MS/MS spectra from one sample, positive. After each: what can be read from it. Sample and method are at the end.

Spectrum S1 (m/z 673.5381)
strong (>30%): 355.264 [C24H35O2+] 373.273 [C24H37O3+]
medium (5-30%): 671.498 357.279 [C24H37O2+] 356.266 671.458 309.262 374.277 655.524 365.140 637.525 337.251 [C24H33O+] 669.932 375.281 653.497 670.426 387.236 670.464 297.241 [C18H33O3+] 279.229 147.117 [C11H15+] 215.181 369.226 [C20H33O6+] 337.108 227.124 358.280 638.516 125.096 [C8H13O+]
What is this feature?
The ion is C42H73O6+. This scan alone may not settle the call. RT 518 s.

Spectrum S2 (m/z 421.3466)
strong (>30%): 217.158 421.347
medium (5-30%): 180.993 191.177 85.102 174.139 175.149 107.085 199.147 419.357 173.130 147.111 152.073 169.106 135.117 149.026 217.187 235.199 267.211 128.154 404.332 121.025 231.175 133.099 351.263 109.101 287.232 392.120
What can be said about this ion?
Ion formula probably C30H45O+. RT 518 s.

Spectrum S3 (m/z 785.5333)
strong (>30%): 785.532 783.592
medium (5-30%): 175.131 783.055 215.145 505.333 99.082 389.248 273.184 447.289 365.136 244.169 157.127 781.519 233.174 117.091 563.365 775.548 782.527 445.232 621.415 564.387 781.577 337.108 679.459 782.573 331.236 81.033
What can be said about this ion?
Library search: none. No confident formula. Low-mass fragments fit 117.091 C6H13O2+, 81.033 C5H5O+. RT 518 s.

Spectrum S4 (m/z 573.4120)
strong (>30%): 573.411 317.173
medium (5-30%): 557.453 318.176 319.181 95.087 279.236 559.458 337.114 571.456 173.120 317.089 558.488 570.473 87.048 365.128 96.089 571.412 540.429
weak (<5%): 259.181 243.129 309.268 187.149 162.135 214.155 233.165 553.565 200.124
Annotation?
Ion formula probably C33H58NaO6+. RT 518 s.

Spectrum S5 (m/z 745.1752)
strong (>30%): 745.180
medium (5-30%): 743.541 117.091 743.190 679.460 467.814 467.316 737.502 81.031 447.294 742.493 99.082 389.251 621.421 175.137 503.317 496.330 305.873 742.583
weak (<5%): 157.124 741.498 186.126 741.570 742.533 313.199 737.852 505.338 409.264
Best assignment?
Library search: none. No confident formula. Low-mass fragments fit 117.091 C6H13O2+. RT 519 s.

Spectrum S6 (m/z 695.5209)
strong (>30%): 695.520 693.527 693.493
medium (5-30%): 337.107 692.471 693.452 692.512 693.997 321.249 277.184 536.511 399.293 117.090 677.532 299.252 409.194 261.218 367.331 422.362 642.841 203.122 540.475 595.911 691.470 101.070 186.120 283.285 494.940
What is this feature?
The ion is C42H72NaO6+. Another ion of the same compound would help confirm this. RT 519 s.

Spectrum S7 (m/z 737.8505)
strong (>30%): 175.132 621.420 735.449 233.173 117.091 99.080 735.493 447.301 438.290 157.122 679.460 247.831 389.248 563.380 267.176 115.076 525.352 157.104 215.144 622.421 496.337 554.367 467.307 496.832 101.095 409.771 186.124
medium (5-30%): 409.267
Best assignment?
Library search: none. No confident formula. Low-mass fragments fit 117.091 C6H13O2+, 99.080 C6H11O+. RT 520 s.

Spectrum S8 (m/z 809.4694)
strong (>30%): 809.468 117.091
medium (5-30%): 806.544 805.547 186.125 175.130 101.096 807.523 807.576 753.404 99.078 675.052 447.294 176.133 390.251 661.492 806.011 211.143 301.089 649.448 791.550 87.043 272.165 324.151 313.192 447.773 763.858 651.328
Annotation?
Ion formula probably C43H69O14+. This scan alone may not settle the call. RT 520 s.

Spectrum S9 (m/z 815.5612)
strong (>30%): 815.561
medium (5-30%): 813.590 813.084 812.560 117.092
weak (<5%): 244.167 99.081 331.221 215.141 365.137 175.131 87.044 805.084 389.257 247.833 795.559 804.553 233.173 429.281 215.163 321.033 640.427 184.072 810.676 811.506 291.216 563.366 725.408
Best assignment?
Ion formula probably C42H82NNaO10P+. The selected precursor is its M+1 isotope peak. RT 521 s.

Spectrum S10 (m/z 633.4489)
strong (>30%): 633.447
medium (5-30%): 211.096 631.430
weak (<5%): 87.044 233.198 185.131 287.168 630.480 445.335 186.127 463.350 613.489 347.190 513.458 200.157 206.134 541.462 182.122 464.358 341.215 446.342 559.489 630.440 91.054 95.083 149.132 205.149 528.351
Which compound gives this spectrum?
Ion formula probably C39H62NaO5+. Another ion of the same compound would help confirm this. RT 522 s.

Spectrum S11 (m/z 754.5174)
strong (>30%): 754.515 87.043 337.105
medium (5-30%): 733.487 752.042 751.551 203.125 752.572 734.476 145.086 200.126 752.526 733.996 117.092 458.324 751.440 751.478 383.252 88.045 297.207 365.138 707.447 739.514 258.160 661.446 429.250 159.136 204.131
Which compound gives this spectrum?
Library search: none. No confident formula. Low-mass fragments fit 145.086 C7H13O3+, 87.043 C4H7O2+. RT 523 s.

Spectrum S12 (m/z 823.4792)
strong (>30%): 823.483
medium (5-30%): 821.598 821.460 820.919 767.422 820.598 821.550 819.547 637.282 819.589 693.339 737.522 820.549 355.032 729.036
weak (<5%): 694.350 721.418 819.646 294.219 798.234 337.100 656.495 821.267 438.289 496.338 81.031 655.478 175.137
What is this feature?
Ion formula probably C42H72NaO14+. This scan alone may not settle the call. RT 524 s.

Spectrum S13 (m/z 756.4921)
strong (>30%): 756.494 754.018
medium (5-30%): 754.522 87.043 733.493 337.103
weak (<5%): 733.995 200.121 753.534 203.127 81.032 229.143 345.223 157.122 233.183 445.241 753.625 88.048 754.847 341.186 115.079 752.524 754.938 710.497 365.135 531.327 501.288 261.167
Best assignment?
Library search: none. No confident formula. Low-mass fragments fit 157.122 C9H17O2+, 87.043 C4H7O2+. RT 525 s.

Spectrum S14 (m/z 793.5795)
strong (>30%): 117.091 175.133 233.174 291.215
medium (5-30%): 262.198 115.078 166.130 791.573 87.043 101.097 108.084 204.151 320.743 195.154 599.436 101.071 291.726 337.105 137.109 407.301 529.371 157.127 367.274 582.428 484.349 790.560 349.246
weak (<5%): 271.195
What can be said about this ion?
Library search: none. No confident formula. Low-mass fragments fit 117.091 C6H13O2+, 101.071 C4H9N2O+. RT 525 s.

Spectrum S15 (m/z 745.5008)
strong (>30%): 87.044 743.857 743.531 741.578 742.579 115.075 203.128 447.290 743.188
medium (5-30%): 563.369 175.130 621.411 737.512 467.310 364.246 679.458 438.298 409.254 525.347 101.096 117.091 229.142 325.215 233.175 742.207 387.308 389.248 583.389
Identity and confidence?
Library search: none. No confident formula. Low-mass fragments fit 117.091 C6H13O2+, 101.096 C6H13O+, 87.044 C4H7O2+. RT 525 s.

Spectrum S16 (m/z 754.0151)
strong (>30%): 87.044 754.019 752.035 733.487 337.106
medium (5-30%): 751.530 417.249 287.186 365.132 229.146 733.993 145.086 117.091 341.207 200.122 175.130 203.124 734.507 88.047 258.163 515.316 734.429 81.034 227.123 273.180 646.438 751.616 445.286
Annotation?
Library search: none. No confident formula. Low-mass fragments fit 117.091 C6H13O2+, 87.044 C4H7O2+. RT 526 s.

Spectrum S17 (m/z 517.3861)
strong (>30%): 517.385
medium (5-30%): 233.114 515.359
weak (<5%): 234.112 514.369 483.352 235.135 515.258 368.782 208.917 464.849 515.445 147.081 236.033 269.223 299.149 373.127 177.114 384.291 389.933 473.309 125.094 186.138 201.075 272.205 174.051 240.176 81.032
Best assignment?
The ion is C30H54NaO5+. This scan alone may not settle the call. RT 526 s.

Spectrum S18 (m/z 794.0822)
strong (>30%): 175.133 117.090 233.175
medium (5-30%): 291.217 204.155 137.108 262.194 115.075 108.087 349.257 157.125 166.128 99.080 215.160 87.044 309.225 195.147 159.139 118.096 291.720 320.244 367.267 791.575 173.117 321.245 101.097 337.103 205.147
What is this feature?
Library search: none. No confident formula. Low-mass fragments fit 173.117 C9H17O3+, 137.108 C8H13N2+, 115.075 C6H11O2+, 99.080 C6H11O+, 87.044 C4H7O2+. RT 526 s.

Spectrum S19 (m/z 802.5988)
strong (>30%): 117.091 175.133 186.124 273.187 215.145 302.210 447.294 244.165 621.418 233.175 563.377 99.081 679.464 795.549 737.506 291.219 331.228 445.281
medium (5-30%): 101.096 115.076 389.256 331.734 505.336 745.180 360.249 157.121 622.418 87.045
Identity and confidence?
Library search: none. No confident formula. Low-mass fragments fit 117.091 C6H13O2+, 115.076 C6H11O2+. RT 527 s.

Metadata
Source: Homo sapiens
Acquired on: maXis
Run details: material: feces
Project: Danone fermentation study
